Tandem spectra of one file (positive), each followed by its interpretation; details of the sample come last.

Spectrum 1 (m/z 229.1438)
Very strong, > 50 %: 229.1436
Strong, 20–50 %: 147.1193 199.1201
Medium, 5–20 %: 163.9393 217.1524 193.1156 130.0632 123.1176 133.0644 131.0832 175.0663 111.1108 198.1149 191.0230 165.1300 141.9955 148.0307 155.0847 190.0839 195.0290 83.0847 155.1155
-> Composition C12H21O4+; not identified further. A better scan would help confirm this. Much of the strong signal is not assigned to this ion. Observed at 199 s.

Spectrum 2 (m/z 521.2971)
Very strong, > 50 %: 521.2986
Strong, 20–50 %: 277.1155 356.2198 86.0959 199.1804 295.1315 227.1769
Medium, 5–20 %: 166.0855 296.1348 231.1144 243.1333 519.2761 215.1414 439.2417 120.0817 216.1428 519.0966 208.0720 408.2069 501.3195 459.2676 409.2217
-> Best ion formula, uncertain: C26H41N4O7+. Confidence 0.89. Observed at 200 s.
Candidates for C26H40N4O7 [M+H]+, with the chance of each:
CC(C)CC(N)C(=O)NC(CC(C)C)C(=O)NC(CCC(=O)O)C(=O)NC(C=O)Cc1ccc(O)cc1 0.04
CC(C)CC(N)C(=O)NC(CC(C)C)C(=O)NC(CCC(=O)O)C(=O)NC(Cc1ccccc1)C(=O)O (in silico) 0.03
CCC(C)C(N)C(=O)NC(CC(C)C)C(=O)NC(CCC(=O)O)C(=O)NC(Cc1ccccc1)C(=O)O (in silico) 0.03
CCC(C)C(NC(=O)C(N)CC(C)C)C(=O)NC(CCC(=O)O)C(=O)NC(Cc1ccccc1)C(=O)O (in silico) 0.03
CCC(C)C(N)C(=O)NC(C(=O)NC(CCC(=O)O)C(=O)NC(Cc1ccccc1)C(=O)O)C(C)CC (in silico) 0.03
other 0.84
Peak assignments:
m/z 521.2986 C26H41N4O7+ (precursor)
m/z 439.2417 C22H35N2O7+
m/z 296.1348 C14H20N2O5+•
m/z 243.1333 C11H19N2O4+
m/z 215.1414 C13H17N3+•
m/z 208.0720 C9H10N3O3+
m/z 199.1804 C11H23N2O+
m/z 166.0855 C9H12NO2+
m/z 86.0959 C5H12N+

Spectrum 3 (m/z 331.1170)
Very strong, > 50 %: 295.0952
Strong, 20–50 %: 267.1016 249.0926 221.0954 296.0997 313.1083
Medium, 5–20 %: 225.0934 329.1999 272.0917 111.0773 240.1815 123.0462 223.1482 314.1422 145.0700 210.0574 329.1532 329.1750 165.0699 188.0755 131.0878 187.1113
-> C18H19O6+; most likely C18H18O6 as [M+H]+. No structure assigned. Confidence 0.80. Observed at 202 s.
Peak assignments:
m/z 295.0952 C18H15O4+
m/z 267.1016 C17H15O3+
m/z 221.0954 C16H13O+
m/z 187.1113 C13H15O+
m/z 165.0699 C13H9+

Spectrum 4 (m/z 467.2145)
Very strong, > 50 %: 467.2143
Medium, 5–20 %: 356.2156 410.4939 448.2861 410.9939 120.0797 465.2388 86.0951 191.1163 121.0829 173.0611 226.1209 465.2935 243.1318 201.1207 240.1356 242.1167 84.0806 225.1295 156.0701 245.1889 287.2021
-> Best ion formula, uncertain: C24H32N2NaO6+. This ion alone may not settle the call. Observed at 202 s.

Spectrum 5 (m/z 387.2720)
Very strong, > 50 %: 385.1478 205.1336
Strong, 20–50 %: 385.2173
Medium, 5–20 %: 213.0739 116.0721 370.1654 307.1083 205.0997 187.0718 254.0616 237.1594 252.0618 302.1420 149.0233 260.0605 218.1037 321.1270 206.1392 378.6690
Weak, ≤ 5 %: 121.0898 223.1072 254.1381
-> Composition C20H36N4NaO2+; not identified further. A better scan would help confirm this. Much of the strong signal is not assigned to this ion. Observed at 205 s.

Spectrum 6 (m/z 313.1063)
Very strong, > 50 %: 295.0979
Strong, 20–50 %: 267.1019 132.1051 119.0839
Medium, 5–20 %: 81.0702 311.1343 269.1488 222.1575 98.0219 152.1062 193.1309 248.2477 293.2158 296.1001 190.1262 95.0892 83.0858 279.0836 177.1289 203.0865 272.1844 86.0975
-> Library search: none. No formula scored well. By mass alone: 83.0858 C6H11+, 81.0702 C6H9+. Observed at 205 s.

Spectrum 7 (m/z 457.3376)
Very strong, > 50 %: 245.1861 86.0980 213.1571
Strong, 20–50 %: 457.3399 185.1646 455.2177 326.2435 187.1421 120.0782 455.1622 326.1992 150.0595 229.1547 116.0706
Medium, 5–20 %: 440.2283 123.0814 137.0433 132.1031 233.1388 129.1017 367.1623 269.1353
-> Best ion formula, uncertain: C23H45N4O5+. Observed at 205 s.

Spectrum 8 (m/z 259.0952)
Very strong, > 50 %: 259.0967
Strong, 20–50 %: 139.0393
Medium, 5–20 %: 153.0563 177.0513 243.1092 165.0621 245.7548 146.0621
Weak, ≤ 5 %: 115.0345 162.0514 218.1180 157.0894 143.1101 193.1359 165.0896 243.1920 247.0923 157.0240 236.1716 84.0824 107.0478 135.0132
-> Best ion formula, uncertain: C15H15O4+. A better scan would help confirm this. Observed at 207 s.

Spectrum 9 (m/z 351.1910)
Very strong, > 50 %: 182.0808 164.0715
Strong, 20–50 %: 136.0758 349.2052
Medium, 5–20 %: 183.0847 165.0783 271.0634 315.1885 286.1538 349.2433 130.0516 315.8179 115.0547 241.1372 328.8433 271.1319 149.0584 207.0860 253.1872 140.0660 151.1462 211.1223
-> C18H27N2O5+; most likely C18H26N2O5 as [M+H]+. No structure assigned. Confidence 0.79. Observed at 207 s.
Peak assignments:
m/z 271.1319 C17H19O3+
m/z 182.0808 C9H12NO3+
m/z 165.0783 C9H11NO2+•
m/z 149.0584 C9H9O2+
m/z 136.0758 C8H10NO+
m/z 115.0547 C9H7+

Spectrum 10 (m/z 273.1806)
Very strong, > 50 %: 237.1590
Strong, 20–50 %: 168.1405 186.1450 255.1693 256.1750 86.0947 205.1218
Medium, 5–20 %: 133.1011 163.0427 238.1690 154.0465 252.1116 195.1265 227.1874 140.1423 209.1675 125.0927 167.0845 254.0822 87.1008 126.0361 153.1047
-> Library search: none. No formula scored well. Neutral losses: H2O to 255.1693, 2 H2O to 237.1590. By mass alone: 133.1011 C10H13+. Observed at 208 s.

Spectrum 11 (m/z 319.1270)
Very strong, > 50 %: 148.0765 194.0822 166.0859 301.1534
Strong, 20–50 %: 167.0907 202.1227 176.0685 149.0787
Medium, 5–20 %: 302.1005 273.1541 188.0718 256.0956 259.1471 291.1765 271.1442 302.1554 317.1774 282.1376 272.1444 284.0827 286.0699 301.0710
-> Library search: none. No formula scored well. Neutral losses: NH3 to 302.1005. Observed at 210 s.

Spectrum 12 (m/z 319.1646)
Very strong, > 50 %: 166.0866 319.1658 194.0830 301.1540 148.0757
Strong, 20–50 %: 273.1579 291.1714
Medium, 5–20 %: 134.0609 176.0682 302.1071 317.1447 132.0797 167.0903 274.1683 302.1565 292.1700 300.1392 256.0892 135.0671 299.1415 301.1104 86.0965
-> C17H23N2O4+; most likely C17H22N2O4 as [M+H]+. No structure assigned. A better scan would help confirm this. Confidence 0.73. Observed at 211 s.
Candidates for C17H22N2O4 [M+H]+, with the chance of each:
CCc1c(Cc2[nH]c(C(=O)O)c(C)c2CC)[nH]c(C(=O)O)c1C 0.11
other 0.89
Peak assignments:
m/z 319.1658 C17H23N2O4+ (precursor)
m/z 301.1540 C17H21N2O3+
m/z 166.0866 C9H12NO2+
m/z 148.0757 C9H10NO+
m/z 132.0797 C9H10N+
m/z 86.0965 C5H12N+

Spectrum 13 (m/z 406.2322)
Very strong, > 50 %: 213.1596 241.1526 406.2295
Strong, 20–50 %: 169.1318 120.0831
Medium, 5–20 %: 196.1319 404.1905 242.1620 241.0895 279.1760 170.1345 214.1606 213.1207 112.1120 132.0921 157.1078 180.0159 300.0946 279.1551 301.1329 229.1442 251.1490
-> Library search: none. No formula scored well. By mass alone: 157.1078 C6H13N4O+, 112.1120 C7H14N+. Observed at 214 s.

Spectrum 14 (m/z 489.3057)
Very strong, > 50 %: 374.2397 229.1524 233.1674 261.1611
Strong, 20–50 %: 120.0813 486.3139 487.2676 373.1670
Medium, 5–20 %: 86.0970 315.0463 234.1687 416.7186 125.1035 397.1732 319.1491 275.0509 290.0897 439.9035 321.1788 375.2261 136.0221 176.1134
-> Best ion formula, uncertain: C26H41N4O5+. A better scan would help confirm this. Observed at 214 s.

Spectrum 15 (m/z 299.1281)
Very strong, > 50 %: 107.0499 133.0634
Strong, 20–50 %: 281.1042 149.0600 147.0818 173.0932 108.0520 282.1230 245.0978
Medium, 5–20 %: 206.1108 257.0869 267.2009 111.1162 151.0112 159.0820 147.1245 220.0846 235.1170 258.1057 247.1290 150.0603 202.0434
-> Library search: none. No formula scored well. By mass alone: 111.1162 C8H15+. Observed at 215 s.

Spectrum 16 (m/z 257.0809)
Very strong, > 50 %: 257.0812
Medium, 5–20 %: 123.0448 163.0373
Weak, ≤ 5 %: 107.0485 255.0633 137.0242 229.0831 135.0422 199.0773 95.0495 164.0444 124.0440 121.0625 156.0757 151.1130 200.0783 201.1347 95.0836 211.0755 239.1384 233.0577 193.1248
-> Composition C15H13O4+; not identified further. A better scan would help confirm this. Observed at 216 s.

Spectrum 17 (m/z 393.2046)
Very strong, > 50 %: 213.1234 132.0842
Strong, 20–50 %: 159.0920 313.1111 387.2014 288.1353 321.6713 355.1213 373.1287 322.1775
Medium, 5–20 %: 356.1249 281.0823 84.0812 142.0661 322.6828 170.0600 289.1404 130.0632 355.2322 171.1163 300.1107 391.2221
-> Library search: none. No formula scored well. By mass alone: 171.1163 C13H15+. Observed at 217 s.

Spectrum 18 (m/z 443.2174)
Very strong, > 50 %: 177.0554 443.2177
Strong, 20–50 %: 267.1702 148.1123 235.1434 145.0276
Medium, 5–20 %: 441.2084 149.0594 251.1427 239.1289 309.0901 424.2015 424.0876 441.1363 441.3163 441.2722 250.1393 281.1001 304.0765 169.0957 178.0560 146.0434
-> Composition C24H31N2O6+; not identified further. Observed at 219 s.

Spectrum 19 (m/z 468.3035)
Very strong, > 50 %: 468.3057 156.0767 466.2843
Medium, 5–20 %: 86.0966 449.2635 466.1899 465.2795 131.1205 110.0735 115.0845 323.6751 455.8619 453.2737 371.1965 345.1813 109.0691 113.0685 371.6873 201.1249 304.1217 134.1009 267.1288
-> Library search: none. No formula scored well. By mass alone: 156.0767 C6H10N3O2+, 86.0966 C5H12N+. Often a marker: 86.0966 (leucine or isoleucine immonium); isomers are possible. Observed at 224 s.

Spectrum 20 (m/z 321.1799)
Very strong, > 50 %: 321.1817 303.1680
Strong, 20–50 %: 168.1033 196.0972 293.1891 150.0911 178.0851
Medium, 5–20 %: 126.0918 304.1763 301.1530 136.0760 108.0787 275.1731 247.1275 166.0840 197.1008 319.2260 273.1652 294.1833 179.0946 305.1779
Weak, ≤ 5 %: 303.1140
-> Best ion formula, uncertain: C17H25N2O4+. A better scan would help confirm this. Observed at 225 s.

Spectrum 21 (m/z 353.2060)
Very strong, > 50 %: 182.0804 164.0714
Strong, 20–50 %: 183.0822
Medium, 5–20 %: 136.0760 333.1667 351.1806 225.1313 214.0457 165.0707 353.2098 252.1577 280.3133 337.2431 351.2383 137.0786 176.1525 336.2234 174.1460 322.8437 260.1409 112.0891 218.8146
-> Best ion formula, uncertain: C18H29N2O5+. A better scan would help confirm this. Observed at 226 s.

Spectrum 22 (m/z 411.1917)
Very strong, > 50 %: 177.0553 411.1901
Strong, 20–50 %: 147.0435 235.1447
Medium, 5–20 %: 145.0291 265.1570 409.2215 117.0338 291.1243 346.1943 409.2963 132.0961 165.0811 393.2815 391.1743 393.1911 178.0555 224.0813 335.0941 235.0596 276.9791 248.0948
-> C23H27N2O5+; most likely C23H26N2O5 as [M+H]+. No structure assigned. Observed at 230 s.

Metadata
Species: Mus musculus
Instrument: maXis
Health: TGFbRflox/flox
Time: 2-3 months
Antibiotics: none
Material: feces
Method: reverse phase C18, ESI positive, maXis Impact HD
Strain: FVB
Treatment: normal chow diet
Extract: ethanol-water (9:1)
Study: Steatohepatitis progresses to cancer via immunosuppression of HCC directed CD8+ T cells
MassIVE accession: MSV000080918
